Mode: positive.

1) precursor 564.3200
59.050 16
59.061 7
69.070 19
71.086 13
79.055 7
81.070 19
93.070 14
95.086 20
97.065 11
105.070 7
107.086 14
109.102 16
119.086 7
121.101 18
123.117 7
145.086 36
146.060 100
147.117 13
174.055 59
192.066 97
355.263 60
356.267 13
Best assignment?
Small ions: 147.117 C11H15+, 123.117 C9H15+, 119.086 C9H11+, 109.102 C8H13+, 107.086 C8H11+, 105.070 C8H9+, 95.086 C7H11+, 93.070 C7H9+, 81.070 C6H9+, 79.055 C6H7+, 71.086 C5H11+, 69.070 C5H9+, 59.061 C2H7N2+, 59.050 C3H7O+. Formula candidates: C27H50NO9S+ (score 0.09, explains 96%). Elutes at 304 s.

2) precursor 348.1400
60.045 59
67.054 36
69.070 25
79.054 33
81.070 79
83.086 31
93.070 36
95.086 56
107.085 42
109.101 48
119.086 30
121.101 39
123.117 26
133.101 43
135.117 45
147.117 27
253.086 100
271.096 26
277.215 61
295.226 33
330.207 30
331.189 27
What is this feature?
Small ions: 147.117 C11H15+, 135.117 C10H15+, 133.101 C10H13+, 123.117 C9H15+, 119.086 C9H11+, 109.101 C8H13+, 107.085 C8H11+, 95.086 C7H11+, 93.070 C7H9+, 83.086 C6H11+, 81.070 C6H9+, 79.054 C6H7+, 69.070 C5H9+, 67.054 C5H7+, 60.045 C2H6NO+. Elutes at 202 s.

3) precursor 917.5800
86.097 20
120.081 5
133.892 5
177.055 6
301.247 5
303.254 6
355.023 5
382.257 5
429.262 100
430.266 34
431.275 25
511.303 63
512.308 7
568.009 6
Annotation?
Small ions: 120.081 C8H10N+, 86.097 C5H12N+. Possible markers: 86.097 (leucine or isoleucine immonium). Elutes at 243 s.

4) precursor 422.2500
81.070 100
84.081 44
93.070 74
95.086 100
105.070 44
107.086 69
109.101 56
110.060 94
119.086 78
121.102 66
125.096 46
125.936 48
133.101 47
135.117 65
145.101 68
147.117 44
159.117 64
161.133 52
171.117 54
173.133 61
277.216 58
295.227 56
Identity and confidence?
Small ions: 173.133 C13H17+, 171.117 C13H15+, 161.133 C12H17+, 159.117 C12H15+, 147.117 C11H15+, 145.101 C11H13+, 135.117 C10H15+, 133.101 C10H13+, 119.086 C9H11+, 109.101 C8H13+, 107.086 C8H11+, 105.070 C8H9+, 95.086 C7H11+, 93.070 C7H9+, 84.081 C5H10N+, 81.070 C6H9+. Possible markers: 84.081 (lysine or pipecolate immonium). Formula candidates: C18H36N3O8+ (score 0.10, explains 96%). Elutes at 238 s.

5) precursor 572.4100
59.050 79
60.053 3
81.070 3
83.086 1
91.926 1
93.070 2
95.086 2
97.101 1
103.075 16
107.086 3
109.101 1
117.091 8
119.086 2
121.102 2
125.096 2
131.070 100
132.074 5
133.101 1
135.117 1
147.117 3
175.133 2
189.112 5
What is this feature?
Small ions: 59.050 C3H7O+. Formula candidates: C38H54NO3+ (score 0.41, explains 85%). Elutes at 264 s.

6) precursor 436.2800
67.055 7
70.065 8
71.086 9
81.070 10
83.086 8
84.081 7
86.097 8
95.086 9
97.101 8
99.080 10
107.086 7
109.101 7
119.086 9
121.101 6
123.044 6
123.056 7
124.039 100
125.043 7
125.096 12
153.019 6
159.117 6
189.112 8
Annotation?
Small ions: 159.117 C12H15+, 119.086 C9H11+, 109.101 C8H13+, 107.086 C8H11+, 97.101 C7H13+, 95.086 C7H11+, 86.097 C5H12N+, 84.081 C5H10N+, 83.086 C6H11+, 81.070 C6H9+, 71.086 C5H11+, 70.065 C4H8N+, 67.055 C5H7+. Formula candidates: C23H38N3O5+ (score 0.25, explains 100%). Elutes at 202 s.

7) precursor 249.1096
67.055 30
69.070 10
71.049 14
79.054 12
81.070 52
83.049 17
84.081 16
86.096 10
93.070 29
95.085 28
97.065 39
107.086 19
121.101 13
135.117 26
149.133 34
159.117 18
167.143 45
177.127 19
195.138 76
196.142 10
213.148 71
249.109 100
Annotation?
Small ions: 149.133 C11H17+, 135.117 C10H15+, 107.086 C8H11+, 95.085 C7H11+, 93.070 C7H9+, 86.096 C5H12N+, 84.081 C5H10N+, 81.070 C6H9+, 79.054 C6H7+, 71.049 C4H7O+, 69.070 C5H9+, 67.055 C5H7+. Possible markers: 84.081 (lysine or pipecolate immonium). Elutes at 141 s.

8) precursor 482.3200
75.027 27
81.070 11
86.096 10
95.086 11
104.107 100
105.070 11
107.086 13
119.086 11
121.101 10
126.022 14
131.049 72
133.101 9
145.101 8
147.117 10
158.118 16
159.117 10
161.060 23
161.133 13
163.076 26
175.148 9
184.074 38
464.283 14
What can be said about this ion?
Small ions: 161.133 C12H17+, 159.117 C12H15+, 147.117 C11H15+, 145.101 C11H13+, 133.101 C10H13+, 119.086 C9H11+, 107.086 C8H11+, 105.070 C8H9+, 104.107 C5H14NO+, 95.086 C7H11+, 86.096 C5H12N+, 81.070 C6H9+. Possible markers: 104.107 (choline). Elutes at 242 s.

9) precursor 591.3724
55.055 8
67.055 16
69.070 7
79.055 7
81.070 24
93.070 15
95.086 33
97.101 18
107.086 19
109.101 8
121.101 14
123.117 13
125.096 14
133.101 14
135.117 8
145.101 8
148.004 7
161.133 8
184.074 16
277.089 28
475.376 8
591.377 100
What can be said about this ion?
Small ions: 161.133 C12H17+, 145.101 C11H13+, 135.117 C10H15+, 133.101 C10H13+, 123.117 C9H15+, 109.101 C8H13+, 107.086 C8H11+, 97.101 C7H13+, 95.086 C7H11+, 93.070 C7H9+, 81.070 C6H9+, 79.055 C6H7+, 69.070 C5H9+, 67.055 C5H7+, 55.055 C4H7+. Elutes at 307 s.

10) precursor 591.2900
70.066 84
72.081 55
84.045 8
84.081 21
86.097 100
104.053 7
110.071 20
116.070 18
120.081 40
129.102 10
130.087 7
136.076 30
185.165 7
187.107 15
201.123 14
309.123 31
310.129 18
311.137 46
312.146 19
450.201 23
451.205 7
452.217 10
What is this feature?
Small ions: 130.087 C6H12NO2+, 120.081 C8H10N+, 116.070 C5H10NO2+, 86.097 C5H12N+, 84.081 C5H10N+, 84.045 C4H6NO+, 72.081 C4H10N+, 70.066 C4H8N+. Possible markers: 120.081 (phenylalanine immonium), 86.097 (leucine or isoleucine immonium), 84.081 (lysine or pipecolate immonium). Elutes at 160 s.

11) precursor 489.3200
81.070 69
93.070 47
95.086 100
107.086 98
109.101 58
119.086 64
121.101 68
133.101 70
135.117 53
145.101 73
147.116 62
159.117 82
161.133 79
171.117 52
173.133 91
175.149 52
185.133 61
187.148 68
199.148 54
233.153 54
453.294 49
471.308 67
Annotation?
Mass differences fit H2O to 471.308. Small ions: 173.133 C13H17+, 171.117 C13H15+, 161.133 C12H17+, 159.117 C12H15+, 147.116 C11H15+, 145.101 C11H13+, 135.117 C10H15+, 133.101 C10H13+, 119.086 C9H11+, 109.101 C8H13+, 107.086 C8H11+, 95.086 C7H11+, 93.070 C7H9+, 81.070 C6H9+. Elutes at 273 s.

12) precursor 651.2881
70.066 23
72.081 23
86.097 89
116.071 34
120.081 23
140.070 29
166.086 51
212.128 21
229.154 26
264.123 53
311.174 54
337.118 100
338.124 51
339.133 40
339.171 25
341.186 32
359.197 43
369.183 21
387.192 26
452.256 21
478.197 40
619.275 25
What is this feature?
Small ions: 120.081 C8H10N+, 116.071 C5H10NO2+, 86.097 C5H12N+, 72.081 C4H10N+, 70.066 C4H8N+. Possible markers: 120.081 (phenylalanine immonium), 86.097 (leucine or isoleucine immonium), 70.066 (proline immonium). Elutes at 173 s.

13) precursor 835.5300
60.019 1
84.081 2
86.096 5
164.970 2
177.055 2
355.263 35 C24H35O2+
355.785 1
356.266 15
373.274 28 C24H37O3+
374.278 10
429.262 100
429.321 3
430.264 23
431.276 9
Which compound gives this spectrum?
Ion formula probably C48H76NaO10+. Elutes at 259 s.

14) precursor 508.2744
59.050 11 C3H7O+
69.070 7 C5H9+
81.070 17 C6H9+
93.070 10 C7H9+
95.086 18 C7H11+
107.085 12 C8H11+
109.101 14 C8H13+
121.101 13
126.022 52 C2H8NO3S+
133.101 9 C10H13+
135.117 8 C10H15+
145.102 7 C11H13+
149.133 8 C11H17+
151.076 100 C9H11O2+
152.079 12
165.092 10 C10H13O2+
177.091 9 C11H13O2+
191.107 40 C12H15O2+
205.123 21 C13H17O2+
358.205 8 C18H32NO4S+
464.319 7
508.277 10 C27H42NO6S+ (precursor)
What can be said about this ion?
Ion C27H42NO6S+, likely [M+H]+ of C27H41NO6S; structure open. Elutes at 293 s.
Chance of each structure for C27H41NO6S [M+H]+: 0.21 CC(=CCCC1(C)CCc2cc(O)c(C)c(C)c2O1)CCC=C(C)CCC(=O)NCCS(=O)(=O)O (in silico) | 0.79 none of these

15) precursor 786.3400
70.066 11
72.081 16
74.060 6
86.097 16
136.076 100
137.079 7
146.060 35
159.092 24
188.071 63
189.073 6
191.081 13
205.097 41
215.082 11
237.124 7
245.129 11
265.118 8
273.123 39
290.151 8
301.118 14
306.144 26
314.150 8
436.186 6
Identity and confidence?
Small ions: 159.092 C10H11N2+, 86.097 C5H12N+, 74.060 C3H8NO+, 72.081 C4H10N+, 70.066 C4H8N+. Possible markers: 159.092 (tryptophan immonium), 86.097 (leucine or isoleucine immonium). Elutes at 161 s.

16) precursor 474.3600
81.070 55 C6H9+
95.086 100 C7H11+
107.086 56 C8H11+
109.101 75 C8H13+
119.086 46 C9H11+
121.101 74
133.101 45 C10H13+
135.117 52 C10H15+
145.101 38 C11H13+
147.117 46 C11H15+
149.096 63 C10H13O+
149.133 47 C11H17+
159.117 44 C12H15+
161.133 49 C12H17+
165.091 66 C10H13O2+
173.133 45 C13H17+
175.148 87 C13H19+
177.164 73 C13H21+
187.148 55 C14H19+
189.164 44 C14H21+
193.159 83 C13H21O+
457.330 42 C29H45O4+ (loss of NH3)
Annotation?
Ion C29H48NO4+, likely [M+NH4]+ of C29H44O4; structure open. This scan alone may not settle the call. Elutes at 307 s.

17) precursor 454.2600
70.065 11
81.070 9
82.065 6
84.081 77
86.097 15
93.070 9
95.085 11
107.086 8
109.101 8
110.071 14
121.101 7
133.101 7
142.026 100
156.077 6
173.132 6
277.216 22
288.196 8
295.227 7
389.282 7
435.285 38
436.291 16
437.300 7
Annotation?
Small ions: 173.132 C13H17+, 133.101 C10H13+, 109.101 C8H13+, 107.086 C8H11+, 95.085 C7H11+, 93.070 C7H9+, 86.097 C5H12N+, 84.081 C5H10N+, 82.065 C5H8N+, 81.070 C6H9+, 70.065 C4H8N+. Possible markers: 86.097 (leucine or isoleucine immonium), 84.081 (lysine or pipecolate immonium). Elutes at 192 s.

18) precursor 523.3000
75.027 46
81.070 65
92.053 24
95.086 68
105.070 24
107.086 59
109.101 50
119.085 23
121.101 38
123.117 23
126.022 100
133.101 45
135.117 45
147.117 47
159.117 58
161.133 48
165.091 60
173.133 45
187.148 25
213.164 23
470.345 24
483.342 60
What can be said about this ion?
Small ions: 173.133 C13H17+, 161.133 C12H17+, 159.117 C12H15+, 147.117 C11H15+, 135.117 C10H15+, 133.101 C10H13+, 123.117 C9H15+, 119.085 C9H11+, 109.101 C8H13+, 107.086 C8H11+, 105.070 C8H9+, 95.086 C7H11+, 81.070 C6H9+. Formula candidates: C27H43N2O8+ (score 0.17, explains 82%). Elutes at 284 s.

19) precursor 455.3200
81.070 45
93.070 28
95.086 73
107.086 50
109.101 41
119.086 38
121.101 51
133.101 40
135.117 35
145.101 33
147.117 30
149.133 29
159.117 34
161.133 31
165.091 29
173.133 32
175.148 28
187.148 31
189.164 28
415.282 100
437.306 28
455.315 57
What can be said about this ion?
Small ions: 173.133 C13H17+, 161.133 C12H17+, 159.117 C12H15+, 149.133 C11H17+, 147.117 C11H15+, 145.101 C11H13+, 135.117 C10H15+, 133.101 C10H13+, 119.086 C9H11+, 109.101 C8H13+, 107.086 C8H11+, 95.086 C7H11+, 93.070 C7H9+, 81.070 C6H9+. Elutes at 300 s.

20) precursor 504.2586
95.086 18 C7H11+
107.086 17 C8H11+
109.101 12 C8H13+
119.085 18 C9H11+
121.101 16
133.101 19 C10H13+
145.101 21 C11H13+
147.117 16 C11H15+
157.101 16 C12H13+
159.117 25 C12H15+
161.133 16 C12H17+
171.117 15 C13H15+
173.133 25 C13H17+
175.148 13 C13H19+
185.133 17 C14H17+
187.148 27 C14H19+
199.148 18 C15H19+
335.236 15
353.248 46
371.258 100
372.262 29
424.306 23 C24H42NO5+ (loss of SO3)
What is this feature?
The ion is C24H42NO8S+. Elutes at 221 s.

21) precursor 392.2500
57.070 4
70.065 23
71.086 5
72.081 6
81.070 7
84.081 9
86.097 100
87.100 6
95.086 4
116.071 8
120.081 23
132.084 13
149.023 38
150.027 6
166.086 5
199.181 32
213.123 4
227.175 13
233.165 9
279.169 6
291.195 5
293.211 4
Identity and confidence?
Small ions: 120.081 C8H10N+, 116.071 C5H10NO2+, 86.097 C5H12N+, 84.081 C5H10N+, 81.070 C6H9+, 72.081 C4H10N+, 71.086 C5H11+, 70.065 C4H8N+. Possible markers: 120.081 (phenylalanine immonium), 86.097 (leucine or isoleucine immonium), 70.065 (proline immonium). Elutes at 170 s.

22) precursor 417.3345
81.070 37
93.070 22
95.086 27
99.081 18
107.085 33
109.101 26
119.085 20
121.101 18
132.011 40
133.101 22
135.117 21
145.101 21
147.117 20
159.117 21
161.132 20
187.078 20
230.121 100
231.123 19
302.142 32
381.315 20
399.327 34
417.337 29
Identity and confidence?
Mass differences fit 2 H2O to 381.315. Small ions: 161.132 C12H17+, 159.117 C12H15+, 147.117 C11H15+, 145.101 C11H13+, 135.117 C10H15+, 133.101 C10H13+, 119.085 C9H11+, 109.101 C8H13+, 107.085 C8H11+, 95.086 C7H11+, 93.070 C7H9+, 81.070 C6H9+. Elutes at 234 s.

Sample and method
Species: Mus musculus
Instrument: Q Exactive
Preparation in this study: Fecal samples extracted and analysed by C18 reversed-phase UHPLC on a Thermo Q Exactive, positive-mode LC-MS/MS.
Run details: latitude and longitude as deposited: 42.06 N, 87.67 W; method: C18 RP UHPLC, Q Exactive, positive mode; medium: regular chow diet; strain: C57BL/6N; time: day 4 of sleep disruption; material: feces; treatment: sleep disruption
Study: ONR MouseStudy
Tags: Sleep Disruption
Repository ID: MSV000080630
